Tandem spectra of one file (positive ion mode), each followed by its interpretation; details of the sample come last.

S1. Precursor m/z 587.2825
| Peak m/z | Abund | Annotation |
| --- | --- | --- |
| 73.066 | 11 | C4H9O+ |
| 101.060 | 17 | C5H9O2+ |
| 115.076 | 10 | C6H11O2+ |
| 121.065 | 18 | C8H9O+ |
| 135.081 | 71 | C9H11O+ |
| 171.066 | 10 |  |
| 173.096 | 105 | C12H13O+ |
| 174.100 | 14 |  |
| 185.132 | 11 | C14H17+ |
| 191.107 | 12 | C12H15O2+ |
| 209.117 | 11 |  |
| 227.083 | 255 |  |
| 228.087 | 34 |  |
| 229.080 | 88 |  |
| 230.085 | 10 |  |
| 239.106 | 10 |  |
| 359.141 | 19 |  |
| 587.283 | 999 | C30H44NaO10+ (precursor) |
-> Ion C30H44NaO10+, likely [M+Na]+ of C30H44O10; structure open. This ion alone may not settle the call. It comes off at 8.2 min.

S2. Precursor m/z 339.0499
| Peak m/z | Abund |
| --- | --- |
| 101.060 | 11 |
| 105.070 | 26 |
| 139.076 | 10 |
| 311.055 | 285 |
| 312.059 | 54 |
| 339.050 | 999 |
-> Mass differences fit CO to 311.055. Low-mass fragments fit 105.070 C8H9+. Candidate ion formulas, none certain: C18H11O7+ (score 0.82, explains 62%). If right, neutral C18H10O7, [M+H]+. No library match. It comes off at 8.2 min.

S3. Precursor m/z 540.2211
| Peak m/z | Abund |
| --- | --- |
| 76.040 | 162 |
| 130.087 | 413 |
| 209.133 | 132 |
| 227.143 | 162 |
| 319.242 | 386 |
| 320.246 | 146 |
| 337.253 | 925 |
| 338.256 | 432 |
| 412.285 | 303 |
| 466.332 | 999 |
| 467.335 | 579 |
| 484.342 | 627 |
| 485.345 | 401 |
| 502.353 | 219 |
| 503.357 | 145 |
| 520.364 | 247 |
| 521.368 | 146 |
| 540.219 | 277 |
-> Low-mass fragments fit 130.087 C6H12NO2+, 76.040 C2H6NO2+. Formula: undetermined. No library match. It comes off at 8.1 min.

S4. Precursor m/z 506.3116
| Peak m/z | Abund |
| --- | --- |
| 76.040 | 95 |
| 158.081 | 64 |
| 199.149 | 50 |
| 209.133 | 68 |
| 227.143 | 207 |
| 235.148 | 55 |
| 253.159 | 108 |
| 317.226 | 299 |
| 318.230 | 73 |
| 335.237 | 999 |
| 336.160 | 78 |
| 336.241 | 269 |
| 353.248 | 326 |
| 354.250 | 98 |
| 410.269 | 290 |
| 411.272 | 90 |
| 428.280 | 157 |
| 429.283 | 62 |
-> Ion C28H44NO7+, likely [M+H]+ of C28H43NO7; structure open. It comes off at 8.2 min.

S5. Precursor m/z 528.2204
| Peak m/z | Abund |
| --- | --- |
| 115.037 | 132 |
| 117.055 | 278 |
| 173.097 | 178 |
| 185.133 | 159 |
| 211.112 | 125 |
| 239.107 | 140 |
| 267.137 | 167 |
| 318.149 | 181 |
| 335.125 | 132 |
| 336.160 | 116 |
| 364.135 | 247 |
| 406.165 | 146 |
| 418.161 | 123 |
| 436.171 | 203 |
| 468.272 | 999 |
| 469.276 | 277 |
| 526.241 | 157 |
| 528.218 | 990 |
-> Low-mass fragments fit 117.055 C5H9O3+. Formula: undetermined. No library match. It comes off at 8.2 min.

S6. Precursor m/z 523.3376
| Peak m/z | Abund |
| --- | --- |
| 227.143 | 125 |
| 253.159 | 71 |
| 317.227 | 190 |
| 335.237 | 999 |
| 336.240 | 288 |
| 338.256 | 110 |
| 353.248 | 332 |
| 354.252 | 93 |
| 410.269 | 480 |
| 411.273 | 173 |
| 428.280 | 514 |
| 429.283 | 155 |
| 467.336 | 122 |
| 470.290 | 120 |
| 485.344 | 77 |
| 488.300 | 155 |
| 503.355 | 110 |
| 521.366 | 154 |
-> Ion C28H47N2O7+, likely [M+NH4]+ of C28H43NO7; structure open. It comes off at 8.2 min.

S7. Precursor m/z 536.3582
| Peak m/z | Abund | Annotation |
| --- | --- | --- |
| 76.040 | 253 | C2H6NO2+ |
| 130.087 | 284 | C6H12NO2+ |
| 209.133 | 243 | C16H17+ |
| 227.143 | 368 | C16H19O+ |
| 319.242 | 478 |  |
| 335.237 | 914 |  |
| 336.241 | 221 |  |
| 337.253 | 999 |  |
| 410.269 | 239 | C23H38O6+• |
| 412.284 | 601 | C23H40O6+• |
| 464.316 | 345 | C30H42NO3+ (H8O4 lost) |
| 466.332 | 801 |  |
| 482.327 | 466 | C30H44NO4+ (3 H2O lost) |
| 484.342 | 538 |  |
| 500.338 | 258 | C30H46NO5+ (2 H2O lost) |
| 502.352 | 221 |  |
| 518.348 | 227 | C30H48NO6+ (H2O lost) |
| 520.363 | 230 |  |
-> Ion C30H50NO7+, likely [M+H]+ of C30H49NO7; structure open. It comes off at 8.2 min.

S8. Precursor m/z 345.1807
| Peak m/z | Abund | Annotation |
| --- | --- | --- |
| 86.061 | 93 | C4H8NO+ |
| 86.097 | 211 | C5H12N+ |
| 96.045 | 45 | C5H6NO+ |
| 101.061 | 72 | C5H9O2+ |
| 115.076 | 36 |  |
| 120.081 | 110 | C8H10N+ |
| 152.107 | 999 | C9H14NO+ (C10H11NO3 lost) |
| 153.111 | 105 |  |
| 154.123 | 51 | C9H16NO+ (C10H9NO3 lost) |
| 166.086 | 34 |  |
| 176.071 | 46 | C10H10NO2+ (C9H15NO2 lost) |
| 180.102 | 69 | C10H14NO2+ (C9H11NO2 lost) |
| 186.092 | 414 | C12H12NO+ (C7H13NO3 lost) |
| 187.095 | 55 |  |
| 232.097 | 97 | C13H14NO3+ (C6H11NO lost) |
| 303.050 | 42 |  |
| 318.149 | 32 |  |
| 345.180 | 40 | C19H25N2O4+ (precursor) |
-> Ion C19H25N2O4+, likely [M+H]+ of C19H24N2O4; structure open. It comes off at 8.1 min.

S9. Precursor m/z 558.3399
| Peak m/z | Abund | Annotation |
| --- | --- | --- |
| 318.150 | 5 |  |
| 320.246 | 7 |  |
| 337.252 | 11 |  |
| 338.256 | 20 | C16H36NO6+ |
| 411.252 | 5 | C24H36NaO4+ (C6H13NO3 lost) |
| 413.288 | 24 | C21H42NaO6+ (C9H7NO lost) |
| 467.335 | 27 |  |
| 468.339 | 10 |  |
| 470.288 | 51 | C26H41NNaO5+ (C4H8O2 lost) |
| 485.344 | 22 |  |
| 486.284 | 38 | C26H41NNaO6+ (C4H8O lost) |
| 486.349 | 6 |  |
| 487.287 | 14 |  |
| 488.299 | 17 | C26H43NNaO6+ (C4H6O lost) |
| 503.356 | 12 |  |
| 521.366 | 16 |  |
| 522.369 | 5 |  |
| 558.340 | 999 | C30H49NNaO7+ (precursor) |
-> Best ion formula, uncertain: C30H49NNaO7+. This ion alone may not settle the call. It comes off at 8.2 min.

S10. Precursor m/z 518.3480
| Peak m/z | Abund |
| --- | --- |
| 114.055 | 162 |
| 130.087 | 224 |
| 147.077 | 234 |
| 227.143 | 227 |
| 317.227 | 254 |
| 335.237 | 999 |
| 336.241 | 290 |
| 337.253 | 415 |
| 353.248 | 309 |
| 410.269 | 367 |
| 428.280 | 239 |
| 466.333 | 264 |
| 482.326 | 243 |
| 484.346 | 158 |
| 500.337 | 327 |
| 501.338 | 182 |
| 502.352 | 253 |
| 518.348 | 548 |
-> Best ion formula, uncertain: C30H48NO6+. This ion alone may not settle the call. It comes off at 8.2 min.

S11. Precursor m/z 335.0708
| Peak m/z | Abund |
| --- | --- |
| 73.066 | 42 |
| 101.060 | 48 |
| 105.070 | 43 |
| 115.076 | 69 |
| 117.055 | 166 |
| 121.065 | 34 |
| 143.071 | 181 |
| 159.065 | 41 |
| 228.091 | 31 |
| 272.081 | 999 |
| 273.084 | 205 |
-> Low-mass fragments fit 143.071 C7H11O3+, 117.055 C5H9O3+, 115.076 C6H11O2+. Candidate ion formulas, none certain: C13H20O6PS+ (score 0.22, explains 79%). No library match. It comes off at 8.1 min.

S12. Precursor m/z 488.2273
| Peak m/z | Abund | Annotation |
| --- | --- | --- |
| 124.040 | 366 | C6H6NO2+ |
| 135.081 | 292 | C9H11O+ |
| 170.045 | 146 | C7H8NO4+ |
| 194.045 | 979 | C9H8NO4+ |
| 211.112 | 249 | C15H15O+ |
| 213.128 | 180 | C15H17O+ |
| 227.083 | 999 |  |
| 228.087 | 294 |  |
| 229.080 | 894 |  |
| 230.084 | 140 |  |
| 239.107 | 207 | C16H15O2+ |
| 293.154 | 171 | C20H21O2+ (C6H13NO6 lost) |
| 308.165 | 146 | C20H22NO2+ (C6H12O6 lost) |
| 317.226 | 133 | C24H29+ (C2H5NO8 lost) |
| 318.149 | 229 |  |
| 335.237 | 400 | C24H31O+ (C2H3NO7 lost) |
| 336.160 | 444 | C21H22NO3+ (C5H12O5 lost) |
| 353.248 | 150 | C24H33O2+ (C2HNO6 lost) |
-> Best ion formula, uncertain: C26H34NO8+. This ion alone may not settle the call. It comes off at 8.2 min.

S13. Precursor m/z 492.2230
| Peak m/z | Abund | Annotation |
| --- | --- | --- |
| 90.056 | 156 | C3H8NO2+ |
| 124.040 | 553 | C6H6NO2+ |
| 159.117 | 233 | C12H15+ |
| 173.096 | 247 | C12H13O+ |
| 179.035 | 155 | C9H7O4+ |
| 185.133 | 369 | C14H17+ |
| 194.045 | 999 | C9H8NO4+ |
| 195.048 | 234 |  |
| 196.061 | 923 | C9H10NO4+ |
| 209.117 | 220 | C12H17O3+ |
| 213.128 | 657 | C15H17O+ |
| 214.071 | 336 | C9H12NO5+ |
| 241.122 | 396 | C16H17O2+ |
| 255.138 | 695 | C17H19O2+ |
| 256.081 | 327 |  |
| 256.140 | 165 |  |
| 283.133 | 470 | C18H19O3+ |
| 336.161 | 160 |  |
-> Ion C25H34NO9+, likely [M+H]+ of C25H33NO9; structure open. It comes off at 8.2 min.

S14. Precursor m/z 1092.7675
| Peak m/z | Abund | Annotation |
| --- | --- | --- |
| 130.087 | 45 | C6H12NO2+ |
| 319.242 | 44 | C24H31+ |
| 337.253 | 186 |  |
| 338.256 | 50 |  |
| 394.274 | 34 |  |
| 412.284 | 97 | C26H38NO3+ |
| 466.332 | 538 | C30H44NO3+ |
| 467.335 | 166 |  |
| 484.342 | 999 |  |
| 485.345 | 331 |  |
| 502.352 | 440 |  |
| 503.356 | 137 |  |
| 520.363 | 814 |  |
| 521.367 | 268 |  |
| 560.355 | 131 |  |
| 561.359 | 43 |  |
-> Ion C60H106N3O14+, likely [2M+NH4]+ of C30H51NO7; structure open. This ion alone may not settle the call. It comes off at 8.1 min.

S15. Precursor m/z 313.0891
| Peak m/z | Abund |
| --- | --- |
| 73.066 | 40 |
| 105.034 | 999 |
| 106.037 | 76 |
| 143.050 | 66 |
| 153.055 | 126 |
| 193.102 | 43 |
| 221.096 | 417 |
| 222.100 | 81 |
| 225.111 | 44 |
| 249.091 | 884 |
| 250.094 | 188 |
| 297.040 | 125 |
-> Candidate ion formulas, none certain: C18H17O3S+ (score 0.42, explains 63%). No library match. It comes off at 8.1 min.

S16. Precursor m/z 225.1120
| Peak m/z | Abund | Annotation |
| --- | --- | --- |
| 73.066 | 490 | C4H9O+ (C8H8O3 lost) |
| 83.050 | 31 |  |
| 101.060 | 51 | C5H9O2+ (C7H8O2 lost) |
| 111.045 | 999 | C6H7O2+ (C6H10O2 lost) |
| 112.048 | 72 |  |
| 115.076 | 755 | C6H11O2+ (C6H6O2 lost) |
| 116.079 | 49 |  |
| 125.060 | 310 | C7H9O2+ (C5H8O2 lost) |
| 135.081 | 351 | C9H11O+ (C3H6O3 lost) |
| 153.055 | 60 | C8H9O3+ (C4H8O lost) |
| 225.112 | 889 | C12H17O4+ (precursor) |
-> Ion C12H17O4+, likely [M+H]+ of C12H16O4; structure open. It comes off at 8.1 min.

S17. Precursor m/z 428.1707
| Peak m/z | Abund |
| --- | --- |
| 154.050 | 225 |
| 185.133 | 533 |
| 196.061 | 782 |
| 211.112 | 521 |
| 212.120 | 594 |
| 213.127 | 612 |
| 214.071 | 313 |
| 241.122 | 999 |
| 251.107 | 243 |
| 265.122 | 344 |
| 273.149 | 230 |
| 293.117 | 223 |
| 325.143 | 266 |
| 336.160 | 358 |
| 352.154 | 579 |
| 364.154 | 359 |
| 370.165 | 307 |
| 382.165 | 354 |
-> Likely calcium adduct ion: CaC17H30N3O7+. It comes off at 8.1 min.

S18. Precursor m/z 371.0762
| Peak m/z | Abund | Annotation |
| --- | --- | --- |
| 69.035 | 223 | C4H5O+ |
| 105.070 | 62 | C8H9+ |
| 151.039 | 95 | C8H7O3+ |
| 179.034 | 56 | C9H7O4+ (C10H8O4 lost) |
| 227.143 | 53 |  |
| 301.107 | 147 |  |
| 327.050 | 54 | C17H11O7+ (C2H4O lost) |
| 327.087 | 67 | C18H15O6+ (CO2 lost) |
| 329.029 | 999 | C16H9O8+ (C3H6 lost) |
| 330.032 | 171 |  |
| 335.237 | 61 |  |
| 351.232 | 128 |  |
| 352.235 | 61 |  |
| 353.065 | 66 |  |
| 353.103 | 58 |  |
| 353.247 | 109 |  |
| 369.060 | 105 |  |
| 369.242 | 77 |  |
-> Best ion formula, uncertain: C19H15O8+. This ion alone may not settle the call. It comes off at 8.2 min.

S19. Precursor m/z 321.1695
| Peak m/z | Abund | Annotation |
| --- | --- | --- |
| 79.055 | 245 | C6H7+ |
| 83.050 | 498 | C5H7O+ |
| 101.060 | 610 | C5H9O2+ |
| 105.071 | 999 | C8H9+ |
| 115.076 | 309 | C6H11O2+ |
| 121.065 | 236 | C8H9O+ |
| 125.060 | 277 | C7H9O2+ (C11H16O3 lost) |
| 135.081 | 245 | C9H11O+ (C9H14O4 lost) |
| 143.071 | 475 | C7H11O3+ (C11H14O2 lost) |
| 163.075 | 216 | C10H11O2+ (C8H14O3 lost) |
| 165.091 | 675 | C10H13O2+ (C8H12O3 lost) |
| 175.112 | 312 | C12H15O+ (C6H10O4 lost) |
| 187.112 | 278 | C13H15O+ (C5H10O4 lost) |
| 201.128 | 283 | C14H17O+ (C4H8O4 lost) |
| 203.107 | 303 | C13H15O2+ (C5H10O3 lost) |
| 215.107 | 330 | C14H15O2+ (C4H10O3 lost) |
| 229.122 | 226 | C15H17O2+ (C3H8O3 lost) |
| 237.112 | 264 | C13H17O4+ (C5H8O lost) |
-> Ion C18H25O5+, likely [M+H]+ of C18H24O5; structure open. It comes off at 8.2 min.

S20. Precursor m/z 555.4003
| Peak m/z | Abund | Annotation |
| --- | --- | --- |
| 130.087 | 170 | C6H12NO2+ |
| 227.143 | 56 | C16H19O+ |
| 319.242 | 157 |  |
| 337.253 | 508 |  |
| 338.256 | 142 |  |
| 394.274 | 82 |  |
| 412.284 | 197 | C23H40O6+• |
| 413.288 | 71 |  |
| 466.332 | 999 | C30H44NO3+ (H11NO4 lost) |
| 467.335 | 362 |  |
| 468.338 | 51 |  |
| 484.342 | 935 |  |
| 485.345 | 335 |  |
| 486.348 | 55 |  |
| 502.352 | 328 | C30H48NO5+ (2 H2O + NH3 lost) |
| 503.356 | 130 |  |
| 520.363 | 505 | C30H50NO6+ (H2O + NH3 lost) |
| 521.367 | 202 |  |
-> Ion C30H55N2O7+, likely [M+NH4]+ of C30H51NO7; structure open. It comes off at 8.1 min.

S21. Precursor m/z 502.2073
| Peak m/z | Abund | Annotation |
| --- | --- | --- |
| 101.060 | 399 | C5H9O2+ |
| 130.087 | 323 | C6H12NO2+ |
| 170.045 | 389 | C7H8NO4+ |
| 185.133 | 793 | C14H17+ |
| 211.112 | 857 | C15H15O+ |
| 213.128 | 580 | C15H17O+ |
| 239.107 | 642 | C16H15O2+ |
| 241.123 | 848 | C16H17O2+ |
| 318.150 | 395 | C21H20NO2+ (C5H12O7 lost) |
| 319.242 | 301 |  |
| 334.145 | 319 | C21H20NO3+ (C5H12O6 lost) |
| 336.160 | 999 | C21H22NO3+ (C5H10O6 lost) |
| 337.252 | 585 |  |
| 354.170 | 308 | C21H24NO4+ (C5H8O5 lost) |
| 364.155 | 479 | C22H22NO4+ (C4H10O5 lost) |
| 424.174 | 332 | C21H28O9+• |
| 466.332 | 305 |  |
| 484.340 | 349 |  |
-> Ion C26H32NO9+, likely [M+H]+ of C26H31NO9; structure open. It comes off at 8.2 min.

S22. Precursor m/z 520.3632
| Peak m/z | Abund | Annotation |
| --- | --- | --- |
| 76.040 | 134 | C2H6NO2+ |
| 130.087 | 341 | C6H12NO2+ |
| 196.061 | 346 | C9H10NO4+ |
| 209.133 | 114 | C16H17+ |
| 213.164 | 108 | C16H21+ |
| 227.143 | 139 | C16H19O+ |
| 319.242 | 349 |  |
| 337.253 | 729 |  |
| 338.256 | 205 |  |
| 394.274 | 158 | C23H38O5+• |
| 412.285 | 321 | C23H40O6+• |
| 466.331 | 720 |  |
| 467.335 | 272 |  |
| 484.342 | 436 | C30H46NO4+ (2 H2O lost) |
| 485.345 | 172 |  |
| 502.352 | 639 |  |
| 503.356 | 235 |  |
| 520.363 | 999 | C30H50NO6+ (precursor) |
-> Best ion formula, uncertain: C30H50NO6+. This ion alone may not settle the call. It comes off at 8.1 min.

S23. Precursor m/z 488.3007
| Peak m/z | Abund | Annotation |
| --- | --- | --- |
| 124.040 | 332 | C6H6NO2+ |
| 135.081 | 117 | C9H11O+ |
| 170.045 | 74 | C7H8NO4+ |
| 194.045 | 999 | C9H8NO4+ |
| 211.112 | 106 | C15H15O+ |
| 213.128 | 66 | C15H17O+ |
| 227.084 | 240 |  |
| 227.143 | 86 | C16H19O+ |
| 228.087 | 120 |  |
| 229.080 | 372 |  |
| 239.107 | 97 | C16H15O2+ |
| 317.227 | 126 | C24H29+ (C2H14NNaO6 lost) |
| 318.149 | 83 |  |
| 335.237 | 371 |  |
| 336.160 | 177 | C18H24O6+• |
| 336.241 | 102 |  |
| 353.247 | 147 |  |
| 410.269 | 106 |  |
-> [M+Na]+ of C26H43NO6; probably glycocholic acid, CC(CCC(=O)NCC(=O)O)C1CCC2C3C(O)CC4CC(O)CCC4(C)C3CC(O)C12C or a near isomer. This ion alone may not settle the call. It comes off at 8.2 min.

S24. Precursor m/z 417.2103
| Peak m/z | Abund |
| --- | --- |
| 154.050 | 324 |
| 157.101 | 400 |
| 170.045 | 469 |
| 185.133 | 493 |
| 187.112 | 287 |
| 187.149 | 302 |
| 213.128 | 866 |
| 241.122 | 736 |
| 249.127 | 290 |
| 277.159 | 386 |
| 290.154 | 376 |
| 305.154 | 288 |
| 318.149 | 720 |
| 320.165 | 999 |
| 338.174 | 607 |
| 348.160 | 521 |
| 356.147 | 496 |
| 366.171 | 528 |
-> Likely calcium adduct ion: CaC18H37N2O4S+. It comes off at 8.1 min.

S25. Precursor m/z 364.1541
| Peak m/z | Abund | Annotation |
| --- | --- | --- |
| 71.087 | 419 | C5H11+ |
| 73.066 | 249 | C4H9O+ |
| 101.060 | 392 | C5H9O2+ |
| 105.071 | 440 | C8H9+ |
| 115.076 | 550 | C6H11O2+ |
| 117.055 | 318 | C5H9O3+ |
| 129.055 | 225 | C6H9O3+ |
| 229.195 | 220 |  |
| 239.106 | 225 | C16H15O2+ (C6H7NO2 lost) |
| 263.107 | 545 | C18H15O2+ (C4H7NO2 lost) |
| 273.185 | 999 |  |
| 293.155 | 228 | C20H21O2+ (C2HNO2 lost) |
| 301.180 | 967 |  |
| 306.149 | 455 | C20H20NO2+ (C2H2O2 lost) |
| 318.149 | 234 | C21H20NO2+ (CH2O2 lost) |
| 329.175 | 568 |  |
| 334.143 | 217 |  |
| 364.155 | 309 | C22H22NO4+ (precursor) |
-> Best ion formula, uncertain: C22H22NO4+. A better scan would help confirm this. It comes off at 8.2 min.

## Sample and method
Organism or sample type: Fusarium fujikuroi
Mass spectrometer: Q Exactive
Sample: material: culture extract; medium: low-nitrogen ICI medium (6 mM NH4NO3); treatment: conditioned medium of R. solanacearum ΔrmyA mutant (no ralsolamycin)
Study: Fusarium
MassIVE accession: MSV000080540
